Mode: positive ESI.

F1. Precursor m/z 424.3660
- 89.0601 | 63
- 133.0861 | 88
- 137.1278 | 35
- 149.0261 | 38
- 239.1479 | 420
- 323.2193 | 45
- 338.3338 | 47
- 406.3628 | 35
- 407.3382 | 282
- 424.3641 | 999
Ion formula probably C22H50NO6+. tR 4.5 min.
Annotated peaks: 424.3641 = precursor; 407.3382 = C22H47O6+; 239.1479 = C10H23O6+
Possible structures for C22H46O6 [M+NH4]+ (probability): Laureth-5, CCCCCCCCCCCCOCCOCCOCCOCCOCCO (0.19); other (0.81)

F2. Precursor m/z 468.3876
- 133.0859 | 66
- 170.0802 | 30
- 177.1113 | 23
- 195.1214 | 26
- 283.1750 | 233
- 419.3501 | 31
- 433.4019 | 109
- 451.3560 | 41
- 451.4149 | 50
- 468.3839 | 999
Low-mass fragments fit 133.0859 C6H13O3+. Possible markers: 133.0859 (polyethylene glycol unit). Formula: undetermined. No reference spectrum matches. tR 4.6 min.

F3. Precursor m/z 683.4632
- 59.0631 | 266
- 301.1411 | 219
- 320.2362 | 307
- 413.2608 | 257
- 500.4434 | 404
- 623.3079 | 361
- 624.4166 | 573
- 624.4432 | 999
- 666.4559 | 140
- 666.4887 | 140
Ion formula probably C38H68O8P+. Another ion of the same compound would help confirm this. tR 4.6 min.

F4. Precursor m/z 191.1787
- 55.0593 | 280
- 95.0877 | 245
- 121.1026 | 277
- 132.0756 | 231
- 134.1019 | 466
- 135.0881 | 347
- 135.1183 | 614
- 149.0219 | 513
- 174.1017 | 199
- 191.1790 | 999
Composition C14H23+; not identified further. A better scan would help confirm this. tR 4.6 min.

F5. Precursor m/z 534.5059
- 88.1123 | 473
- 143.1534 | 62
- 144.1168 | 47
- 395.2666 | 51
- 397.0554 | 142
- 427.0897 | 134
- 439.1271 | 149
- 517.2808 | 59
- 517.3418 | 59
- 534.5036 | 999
Low-mass fragments fit 143.1534 C8H19N2+, 88.1123 C5H14N+. Formula: undetermined. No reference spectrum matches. tR 4.7 min.

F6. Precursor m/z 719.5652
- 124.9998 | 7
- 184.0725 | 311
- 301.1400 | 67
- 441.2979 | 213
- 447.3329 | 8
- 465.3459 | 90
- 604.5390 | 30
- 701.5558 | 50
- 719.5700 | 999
Likely formula C39H79N2O7P ([M+H]+, ion C39H80N2O7P+). A better scan would help confirm this. tR 4.7 min.
Annotated peaks: 719.5700 = precursor; 701.5558 = C39H78N2O6P+; 604.5390 = C35H75NO4P+; 465.3459 = C23H50N2O5P+; 441.2979 = C21H46O7P+; 184.0725 = C5H15NO4P+

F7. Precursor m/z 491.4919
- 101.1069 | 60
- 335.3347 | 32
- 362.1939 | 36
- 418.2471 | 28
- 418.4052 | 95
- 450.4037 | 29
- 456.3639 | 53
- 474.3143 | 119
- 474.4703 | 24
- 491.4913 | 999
Low-mass fragments fit 101.1069 C5H13N2+. Formula: undetermined. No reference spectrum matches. tR 4.9 min.

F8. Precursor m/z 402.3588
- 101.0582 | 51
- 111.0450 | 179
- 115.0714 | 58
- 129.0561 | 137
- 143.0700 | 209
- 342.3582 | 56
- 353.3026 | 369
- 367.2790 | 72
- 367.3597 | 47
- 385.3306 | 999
Precursor loses NH3 to 385.3306. Ranked ion formulas (unconfirmed): C23H48NO4+ 0.86. If right, neutral C23H44O4, [M+NH4]+. Assuming C23H48NO4+: fragments: 385.3306 C23H45O4+, 353.3026 C22H41O3+, 143.0700 C7H11O3+. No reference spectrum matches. tR 5.1 min.

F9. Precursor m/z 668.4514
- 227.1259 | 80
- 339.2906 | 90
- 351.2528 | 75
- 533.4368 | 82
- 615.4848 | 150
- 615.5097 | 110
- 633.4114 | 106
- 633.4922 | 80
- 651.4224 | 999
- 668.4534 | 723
Precursor loses NH3 to 651.4224, H2O + NH3 to 633.4114. Ranked ion formulas (unconfirmed): C35H67NNaO7S+ 0.10. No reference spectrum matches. tR 5.1 min.

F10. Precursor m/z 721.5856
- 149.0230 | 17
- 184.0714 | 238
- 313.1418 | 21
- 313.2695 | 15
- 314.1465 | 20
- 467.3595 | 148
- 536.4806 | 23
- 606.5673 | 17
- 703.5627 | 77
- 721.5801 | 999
A weak lead: PC O-31:1, C39H78NO7P, [M+NH4]+. tR 5.1 min.
Annotated peaks: 721.5801 = precursor; 536.4806 = C30H67NO4P+; 467.3595 = C23H52N2O5P+; 184.0714 = C9H12O4+•; 149.0230 = C8H5O3+

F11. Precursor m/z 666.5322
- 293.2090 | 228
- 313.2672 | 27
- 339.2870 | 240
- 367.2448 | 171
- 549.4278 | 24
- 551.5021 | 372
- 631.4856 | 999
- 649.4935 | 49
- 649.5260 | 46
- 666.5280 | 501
Ion formula probably C39H72NO7+. tR 5.3 min.
Annotated peaks: 666.5280 = precursor; 551.5021 = C35H67O4+; 367.2448 = C21H35O5+; 339.2870 = C21H39O3+; 293.2090 = C18H29O3+

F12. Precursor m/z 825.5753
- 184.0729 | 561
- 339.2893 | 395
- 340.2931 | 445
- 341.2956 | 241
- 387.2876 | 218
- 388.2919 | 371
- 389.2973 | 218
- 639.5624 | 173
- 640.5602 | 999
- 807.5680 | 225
Ion formula probably C45H82N2O9P+. tR 5.3 min.
Annotated peaks: 807.5680 = C45H80N2O8P+; 387.2876 = C25H39O3+; 184.0729 = C5H15NO4P+

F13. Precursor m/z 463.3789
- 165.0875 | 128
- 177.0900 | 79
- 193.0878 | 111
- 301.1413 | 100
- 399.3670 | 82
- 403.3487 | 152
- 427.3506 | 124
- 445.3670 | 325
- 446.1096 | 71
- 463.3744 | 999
Ion formula probably C29H51O4+. tR 5.3 min.

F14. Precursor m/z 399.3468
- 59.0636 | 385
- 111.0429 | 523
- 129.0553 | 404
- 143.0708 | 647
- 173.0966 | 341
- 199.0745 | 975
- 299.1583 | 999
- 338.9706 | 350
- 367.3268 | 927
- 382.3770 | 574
Ion formula probably C24H47O4+. Another ion of the same compound would help confirm this. tR 5.4 min.

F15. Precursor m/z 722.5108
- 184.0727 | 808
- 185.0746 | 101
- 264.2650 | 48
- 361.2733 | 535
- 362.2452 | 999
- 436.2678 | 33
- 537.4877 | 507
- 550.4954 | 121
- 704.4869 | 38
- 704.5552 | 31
Composition C41H73NO7P+; not identified further. A better scan would help confirm this. tR 5.4 min.
Annotated peaks: 537.4877 = C34H65O4+; 361.2733 = C23H37O3+; 184.0727 = C5H15NO4P+

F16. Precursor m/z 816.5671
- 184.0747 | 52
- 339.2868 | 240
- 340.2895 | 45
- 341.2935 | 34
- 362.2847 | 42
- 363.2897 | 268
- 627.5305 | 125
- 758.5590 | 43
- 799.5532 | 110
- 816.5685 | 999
Ion formula probably C44H81NO10P+. tR 5.4 min.

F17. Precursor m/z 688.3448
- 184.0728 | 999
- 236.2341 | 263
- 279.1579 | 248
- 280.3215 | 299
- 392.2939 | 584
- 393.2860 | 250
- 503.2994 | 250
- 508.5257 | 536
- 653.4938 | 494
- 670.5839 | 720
Formula: undetermined. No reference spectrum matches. tR 5.4 min.

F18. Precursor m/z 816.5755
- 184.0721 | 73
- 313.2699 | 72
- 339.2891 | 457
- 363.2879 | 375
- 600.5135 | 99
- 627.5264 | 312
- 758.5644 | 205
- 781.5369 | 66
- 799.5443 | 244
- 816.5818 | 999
Precursor loses NH3 to 799.5443, H2O + NH3 to 781.5369. Formula: undetermined. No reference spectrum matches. tR 5.6 min.

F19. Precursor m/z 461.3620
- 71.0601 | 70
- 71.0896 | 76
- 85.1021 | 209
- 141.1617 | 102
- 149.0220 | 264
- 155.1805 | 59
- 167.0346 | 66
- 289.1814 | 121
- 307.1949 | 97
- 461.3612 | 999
Ion formula probably C29H49O4+. This spectrum alone may not be enough to confirm it. tR 5.7 min.

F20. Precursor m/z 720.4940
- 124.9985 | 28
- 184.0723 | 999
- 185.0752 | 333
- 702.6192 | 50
Ion formula probably C41H71NO7P+. A better scan would help confirm this. tR 5.7 min.
Annotated peaks: 184.0723 = C5H15NO4P+

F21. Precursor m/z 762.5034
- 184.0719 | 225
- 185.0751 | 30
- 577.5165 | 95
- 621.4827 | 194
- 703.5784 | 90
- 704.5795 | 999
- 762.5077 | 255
Composition C43H73NO8P+; not identified further. Much of the strong signal is not assigned to this ion. tR 5.7 min.

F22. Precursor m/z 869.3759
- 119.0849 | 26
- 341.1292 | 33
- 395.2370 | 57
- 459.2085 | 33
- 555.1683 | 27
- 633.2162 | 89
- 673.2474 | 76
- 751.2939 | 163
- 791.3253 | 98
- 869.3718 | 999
Precursor loses C6H6 to 791.3253. Low-mass fragments fit 119.0849 C9H11+. Formula: undetermined. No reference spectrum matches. tR 5.9 min.

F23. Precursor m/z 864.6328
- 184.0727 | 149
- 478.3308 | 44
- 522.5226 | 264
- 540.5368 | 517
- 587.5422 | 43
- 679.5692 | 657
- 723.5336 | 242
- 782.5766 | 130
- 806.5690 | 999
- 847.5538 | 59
A weak lead: Hex2Cer 34:1;O2, C46H87NO13, [M+H]+. What was isolated is the M+2 isotope of that ion. tR 6.1 min.

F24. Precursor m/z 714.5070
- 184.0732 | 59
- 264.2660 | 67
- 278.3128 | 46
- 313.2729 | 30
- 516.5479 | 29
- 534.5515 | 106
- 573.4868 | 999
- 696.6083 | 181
Ion formula probably C39H73NO8P+. tR 6.2 min.
Annotated peaks: 573.4868 = C37H65O4+; 184.0732 = C5H15NO4P+

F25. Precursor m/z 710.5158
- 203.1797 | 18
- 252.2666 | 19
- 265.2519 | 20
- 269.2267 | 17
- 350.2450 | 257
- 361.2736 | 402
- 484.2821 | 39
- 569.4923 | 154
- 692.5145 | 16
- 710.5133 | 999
Ion formula probably C40H73NO7P+. tR 6.2 min.
Annotated peaks: 710.5133 = precursor; 569.4923 = C38H65O3+; 484.2821 = C25H43NO6P+; 361.2736 = C23H37O3+; 269.2267 = C20H29+; 265.2519 = C18H33O+; 252.2666 = C17H34N+; 203.1797 = C15H23+

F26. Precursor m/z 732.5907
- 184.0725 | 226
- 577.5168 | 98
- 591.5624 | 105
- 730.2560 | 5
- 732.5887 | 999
Probably PC O-33:1, C41H82NO7P, as [M+H]+. tR 6.7 min.
Annotated peaks: 732.5887 = precursor; 577.5168 = C37H69O4+; 184.0725 = C5H15NO4P+

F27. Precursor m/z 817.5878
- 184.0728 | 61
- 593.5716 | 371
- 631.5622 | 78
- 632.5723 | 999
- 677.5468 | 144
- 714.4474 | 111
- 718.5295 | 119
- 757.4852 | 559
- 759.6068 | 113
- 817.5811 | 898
Ion formula probably C47H82N2O7P+. Another ion of the same compound would help confirm this. tR 6.7 min.

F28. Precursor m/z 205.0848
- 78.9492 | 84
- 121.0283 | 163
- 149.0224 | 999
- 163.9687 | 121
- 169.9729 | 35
Likely Monobutyl phthalate, CCCCOC(=O)c1ccccc1C(=O)O or a close isomer (C12H14O4, [M+H-H2O]+). Likely class: Benzene and substituted derivatives. tR 6.8 min.
Annotated peaks: 149.0224 = C8H5O3+; 121.0283 = C7H5O2+
Possible structures for C12H14O4 [M+H-H2O]+ (probability): Monobutyl phthalate, CCCCOC(=O)c1ccccc1C(=O)O (0.39); other (0.61)

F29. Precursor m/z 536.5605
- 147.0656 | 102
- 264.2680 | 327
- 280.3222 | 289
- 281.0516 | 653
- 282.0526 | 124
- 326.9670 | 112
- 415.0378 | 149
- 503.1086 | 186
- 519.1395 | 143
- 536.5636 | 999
Reads as siloxane background ion. tR 6.8 min.

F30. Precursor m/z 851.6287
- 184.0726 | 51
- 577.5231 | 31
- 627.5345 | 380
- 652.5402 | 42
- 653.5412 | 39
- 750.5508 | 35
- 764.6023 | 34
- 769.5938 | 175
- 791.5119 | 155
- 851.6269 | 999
A weak lead: PC 40:6, C48H84NO8P, [M+NH4]+. tR 7.0 min.
Annotated peaks: 851.6269 = precursor; 184.0726 = C5H15NO4P+

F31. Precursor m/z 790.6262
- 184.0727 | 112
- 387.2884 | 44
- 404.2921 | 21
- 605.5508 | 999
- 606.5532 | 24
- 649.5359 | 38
Ion formula probably C44H87NO8P+. What was isolated is the M+2 isotope of that ion. tR 7.0 min.

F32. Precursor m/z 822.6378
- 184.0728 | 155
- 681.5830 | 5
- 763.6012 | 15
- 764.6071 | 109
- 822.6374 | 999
Likely formula C48H88NO7P ([M+H]+, ion C48H89NO7P+). tR 7.1 min.
Annotated peaks: 822.6374 = precursor; 764.6071 = C46H85O6P+•; 763.6012 = C46H84O6P+; 184.0728 = C5H15NO4P+

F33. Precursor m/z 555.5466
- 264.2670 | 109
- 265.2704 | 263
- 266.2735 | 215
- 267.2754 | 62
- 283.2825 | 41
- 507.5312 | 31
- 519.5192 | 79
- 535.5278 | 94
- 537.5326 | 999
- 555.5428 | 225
Precursor loses H2O to 537.5326. Ranked ion formulas (unconfirmed): C34H71N2O3+ 0.87. If right, neutral C34H70N2O3, [M+H]+. Assuming C34H71N2O3+: fragment formulas: 537.5326 C34H69N2O2+, 264.2670 C18H34N+. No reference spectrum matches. tR 7.1 min.

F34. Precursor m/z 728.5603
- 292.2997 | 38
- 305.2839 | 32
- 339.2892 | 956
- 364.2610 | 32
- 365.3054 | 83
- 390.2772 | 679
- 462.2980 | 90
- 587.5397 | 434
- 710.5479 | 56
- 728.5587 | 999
A weak lead: PE O-36:3, C41H78NO7P, [M+H]+. tR 7.1 min.
Annotated peaks: 728.5587 = precursor; 710.5479 = C41H77NO6P+; 587.5397 = C39H71O3+; 462.2980 = C23H45NO6P+; 365.3054 = C23H41O3+; 339.2892 = C21H39O3+; 292.2997 = C20H38N+

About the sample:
Species: Mus musculus
Study design: Macrophages from wild type and RAGE knockout mice were left untreated or exposed to BSA control, palmitate plus oleate, or conditioned media from adipocytes treated with BSA or palmitate plus oleate. The study examines how fatty acids and genotype affect macrophage lipid levels, with 4 replicates per group.
Sample metadata: treatment: palmitate + oleate; genotype: wild type; material: macrophages; method: QTOF positive mode
Study: Metabolomics Workbench ST000684 - GNPS - Effect of fatty acids on macrophage (wild type versus knockout) lipid levels
